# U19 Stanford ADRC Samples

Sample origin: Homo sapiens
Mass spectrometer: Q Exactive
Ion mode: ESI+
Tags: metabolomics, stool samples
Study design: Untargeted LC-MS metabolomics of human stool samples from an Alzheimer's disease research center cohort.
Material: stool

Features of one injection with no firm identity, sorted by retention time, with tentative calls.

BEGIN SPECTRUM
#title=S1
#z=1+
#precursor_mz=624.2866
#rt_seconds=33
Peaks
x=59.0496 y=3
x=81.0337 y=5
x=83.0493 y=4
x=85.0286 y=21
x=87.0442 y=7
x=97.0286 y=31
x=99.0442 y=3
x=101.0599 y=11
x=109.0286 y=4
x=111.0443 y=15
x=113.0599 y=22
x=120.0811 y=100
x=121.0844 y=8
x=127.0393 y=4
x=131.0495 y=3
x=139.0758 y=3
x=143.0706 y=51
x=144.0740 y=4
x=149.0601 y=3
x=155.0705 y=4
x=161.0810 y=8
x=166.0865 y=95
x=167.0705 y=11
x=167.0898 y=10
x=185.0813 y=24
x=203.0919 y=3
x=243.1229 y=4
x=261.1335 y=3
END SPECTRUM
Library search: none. Formula candidates: C27H46NO15+ (score 0.88, explains 93%). Top candidate: [M+NH4]+ of C27H42O15. If C27H46NO15+: assigned ions: 243.1229 C12H19O5+, 185.0813 C9H13O4+, 167.0705 C9H11O3+, 166.0865 C9H12NO2+, 161.0810 C7H13O4+, 143.0706 C7H11O3+, 127.0393 C6H7O3+, 113.0599 C6H9O2+, 111.0443 C6H7O2+, 101.0599 C5H9O2+, 97.0286 C5H5O2+, 87.0442 C4H7O2+, 85.0286 C4H5O2+, 83.0493 C5H7O+, 81.0337 C5H5O+.

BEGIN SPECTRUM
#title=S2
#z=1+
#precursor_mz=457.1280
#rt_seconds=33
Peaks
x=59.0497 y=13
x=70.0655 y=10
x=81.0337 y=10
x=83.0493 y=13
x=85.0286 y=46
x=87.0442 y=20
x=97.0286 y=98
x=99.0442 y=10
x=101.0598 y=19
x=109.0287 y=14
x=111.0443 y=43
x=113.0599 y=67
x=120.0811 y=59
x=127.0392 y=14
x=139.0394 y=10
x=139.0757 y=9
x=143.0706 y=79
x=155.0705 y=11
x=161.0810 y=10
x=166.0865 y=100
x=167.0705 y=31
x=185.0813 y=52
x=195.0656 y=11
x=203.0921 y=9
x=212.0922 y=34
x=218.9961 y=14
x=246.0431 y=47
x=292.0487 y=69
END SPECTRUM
Ion formula probably C19H25N2O9S+. Confidence 0.57.
Annotated peaks: 59.0497 = C3H7O+; 70.0655 = C4H8N+; 81.0337 = C5H5O+; 83.0493 = C5H7O+; 85.0286 = C4H5O2+; 87.0442 = C4H7O2+; 97.0286 = C5H5O2+; 99.0442 = C5H7O2+; 101.0598 = C5H9O2+; 109.0287 = C6H5O2+; 111.0443 = C6H7O2+; 113.0599 = C6H9O2+; 120.0811 = C8H10N+; 127.0392 = C6H7O3+; 139.0394 = C7H7O3+; 139.0757 = C8H11O2+; 143.0706 = C7H11O3+; 155.0705 = C8H11O3+; 161.0810 = C7H13O4+; 166.0865 = C9H12NO2+; 167.0705 = C9H11O3+; 185.0813 = C9H13O4+; 195.0656 = C10H11O4+; 203.0921 = C9H15O5+; 212.0922 = C10H14NO4+; 218.9961 = C7H7O6S+; 246.0431 = C9H12NO5S+; 292.0487 = C10H14NO7S+

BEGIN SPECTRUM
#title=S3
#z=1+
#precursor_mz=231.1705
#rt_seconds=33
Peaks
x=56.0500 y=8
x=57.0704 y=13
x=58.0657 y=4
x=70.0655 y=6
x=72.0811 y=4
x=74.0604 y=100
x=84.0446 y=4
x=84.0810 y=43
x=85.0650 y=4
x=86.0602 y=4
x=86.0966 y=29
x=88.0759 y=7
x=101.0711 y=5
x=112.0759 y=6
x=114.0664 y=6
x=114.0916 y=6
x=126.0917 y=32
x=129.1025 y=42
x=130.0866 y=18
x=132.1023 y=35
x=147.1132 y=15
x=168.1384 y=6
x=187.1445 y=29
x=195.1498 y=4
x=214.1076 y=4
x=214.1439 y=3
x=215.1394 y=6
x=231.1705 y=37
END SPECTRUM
Likely formula C11H22N2O3 ([M+H]+, ion C11H23N2O3+). A better scan would help confirm this. Confidence 0.90.
Annotated peaks: 56.0500 = C3H6N+; 57.0704 = C4H9+; 70.0655 = C4H8N+; 74.0604 = C3H8NO+; 84.0810 = C5H10N+; 85.0650 = C5H9O+; 86.0966 = C5H12N+; 88.0759 = C4H10NO+; 101.0711 = C4H9N2O+; 112.0759 = C6H10NO+; 114.0916 = C6H12NO+; 126.0917 = C7H12NO+; 129.1025 = C6H13N2O+; 130.0866 = C6H12NO2+; 132.1023 = C6H14NO2+ (loss of C5H9NO); 147.1132 = C6H15N2O2+ (loss of C5H8O); 168.1384 = C10H18NO+ (loss of CH5NO2); 187.1445 = C9H19N2O2+ (loss of C2H4O); 195.1498 = C11H19N2O+ (loss of 2 H2O); 215.1394 = C10H19N2O3+ (loss of CH4); 231.1705 = C11H23N2O3+ precursor
Ranked candidates for C11H22N2O3 [M+H]+: 0.10 6-amino-2-(3-methylbutanoylamino)hexanoic acid, CC(C)CC(=O)NC(CCCCN)C(=O)O; 0.90 none of these

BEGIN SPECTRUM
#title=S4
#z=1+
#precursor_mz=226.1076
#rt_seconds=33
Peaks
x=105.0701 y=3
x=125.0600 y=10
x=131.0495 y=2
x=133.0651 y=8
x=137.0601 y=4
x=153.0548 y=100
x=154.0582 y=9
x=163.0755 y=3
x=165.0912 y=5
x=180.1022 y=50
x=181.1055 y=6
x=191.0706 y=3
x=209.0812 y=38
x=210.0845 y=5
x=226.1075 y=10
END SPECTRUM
Tentatively 3-methoxy-alpha-methyl-tyrosine, COc1cc(CC(C)(N)C(=O)O)ccc1O (C11H15NO4, [M+H]+). Confidence 0.66.
Annotated peaks: 125.0600 = C7H9O2+; 133.0651 = C9H9O+ (loss of C2H7NO3); 137.0601 = C8H9O2+ (loss of C3H7NO2); 153.0548 = C8H9O3+ (loss of C3H7NO); 165.0912 = C10H13O2+ (loss of CH3NO2); 180.1022 = C10H14NO2+ (loss of CH2O2); 209.0812 = C11H13O4+ (loss of NH3); 226.1075 = C11H16NO4+ precursor
Ranked candidates for C11H15NO4 [M+H]+: 0.66 3-methoxy-alpha-methyl-tyrosine, COc1cc(CC(C)(N)C(=O)O)ccc1O; 0.34 none of these

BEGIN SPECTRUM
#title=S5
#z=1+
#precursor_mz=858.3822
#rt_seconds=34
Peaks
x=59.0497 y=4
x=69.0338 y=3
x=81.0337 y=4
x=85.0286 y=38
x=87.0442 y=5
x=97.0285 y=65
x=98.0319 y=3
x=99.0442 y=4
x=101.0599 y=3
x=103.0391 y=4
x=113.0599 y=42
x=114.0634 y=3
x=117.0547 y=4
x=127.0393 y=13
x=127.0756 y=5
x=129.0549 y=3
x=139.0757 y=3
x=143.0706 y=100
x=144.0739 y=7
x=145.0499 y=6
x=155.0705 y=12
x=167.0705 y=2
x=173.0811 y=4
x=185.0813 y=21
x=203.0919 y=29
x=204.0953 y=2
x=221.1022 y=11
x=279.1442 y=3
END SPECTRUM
Ion formula probably C33H64NO24+. Confidence 0.58.
Annotated peaks: 59.0497 = C3H7O+; 85.0286 = C4H5O2+; 87.0442 = C4H7O2+; 97.0285 = C5H5O2+; 99.0442 = C5H7O2+; 113.0599 = C6H9O2+; 117.0547 = C5H9O3+; 127.0393 = C6H7O3+; 127.0756 = C7H11O2+; 143.0706 = C7H11O3+; 145.0499 = C6H9O4+; 155.0705 = C8H11O3+; 185.0813 = C9H13O4+; 203.0919 = C9H15O5+; 221.1022 = C9H17O6+

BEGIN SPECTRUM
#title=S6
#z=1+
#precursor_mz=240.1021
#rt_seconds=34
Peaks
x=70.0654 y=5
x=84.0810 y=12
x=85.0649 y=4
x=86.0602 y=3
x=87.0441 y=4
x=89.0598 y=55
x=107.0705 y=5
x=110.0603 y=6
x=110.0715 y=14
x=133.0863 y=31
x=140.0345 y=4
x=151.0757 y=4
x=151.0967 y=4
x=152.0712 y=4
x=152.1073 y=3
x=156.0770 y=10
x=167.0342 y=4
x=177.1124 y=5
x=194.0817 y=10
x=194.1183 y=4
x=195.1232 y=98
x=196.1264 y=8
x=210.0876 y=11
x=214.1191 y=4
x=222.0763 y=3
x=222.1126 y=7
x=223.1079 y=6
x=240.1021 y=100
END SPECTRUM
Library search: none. No confident formula. Fragments with one fitting formula: 133.0863 C6H13O3+, 110.0715 C5H8N3+, 107.0705 C4H11O3+, 89.0598 C4H9O2+, 84.0810 C5H10N+.

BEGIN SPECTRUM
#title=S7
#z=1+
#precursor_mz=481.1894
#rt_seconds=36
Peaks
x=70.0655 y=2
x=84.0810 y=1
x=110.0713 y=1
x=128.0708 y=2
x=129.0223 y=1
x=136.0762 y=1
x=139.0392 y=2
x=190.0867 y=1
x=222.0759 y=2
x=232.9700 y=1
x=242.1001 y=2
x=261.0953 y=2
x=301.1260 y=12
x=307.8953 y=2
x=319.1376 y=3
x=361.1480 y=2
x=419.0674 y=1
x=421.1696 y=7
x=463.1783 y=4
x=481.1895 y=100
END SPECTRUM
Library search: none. No confident formula. Neutral losses: H2O to 463.1783, C2H4O2 to 421.1696, C6H10O5 to 319.1376, C6H12O6 to 301.1260. Fragments with one fitting formula: 139.0392 C7H7O3+, 136.0762 C8H10NO+, 128.0708 C6H10NO2+, 110.0713 C5H8N3+, 84.0810 C5H10N+, 70.0655 C4H8N+.

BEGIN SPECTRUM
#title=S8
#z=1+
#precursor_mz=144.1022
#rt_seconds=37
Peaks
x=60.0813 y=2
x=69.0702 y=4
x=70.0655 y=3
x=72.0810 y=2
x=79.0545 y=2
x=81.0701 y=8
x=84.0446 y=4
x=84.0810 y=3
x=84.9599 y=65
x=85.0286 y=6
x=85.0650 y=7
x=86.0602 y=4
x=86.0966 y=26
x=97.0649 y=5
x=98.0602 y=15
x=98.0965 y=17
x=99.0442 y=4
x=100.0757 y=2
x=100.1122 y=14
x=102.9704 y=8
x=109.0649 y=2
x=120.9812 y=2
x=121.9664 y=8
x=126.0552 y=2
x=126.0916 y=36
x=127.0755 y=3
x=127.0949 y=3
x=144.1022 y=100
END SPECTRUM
Ion formula probably C7H14NO2+. Confidence 0.81.
Annotated peaks: 69.0702 = C5H9+ (loss of C2H5NO2); 70.0655 = C4H8N+ (loss of C3H6O2); 81.0701 = C6H9+ (loss of CH5NO2); 84.0446 = C4H6NO+ (loss of C3H8O); 84.0810 = C5H10N+ (loss of C2H4O2); 85.0286 = C4H5O2+ (loss of C3H9N); 85.0650 = C5H9O+ (loss of C2H5NO); 86.0602 = C4H8NO+ (loss of C3H6O); 86.0966 = C5H12N+ (loss of C2H2O2); 97.0649 = C6H9O+ (loss of CH5NO); 98.0602 = C5H8NO+ (loss of C2H6O); 98.0965 = C6H12N+ (loss of CH2O2); 99.0442 = C5H7O2+ (loss of C2H7N); 100.1122 = C6H14N+ (loss of CO2); 126.0916 = C7H12NO+ (loss of H2O); 127.0755 = C7H11O2+ (loss of NH3); 144.1022 = C7H14NO2+ precursor
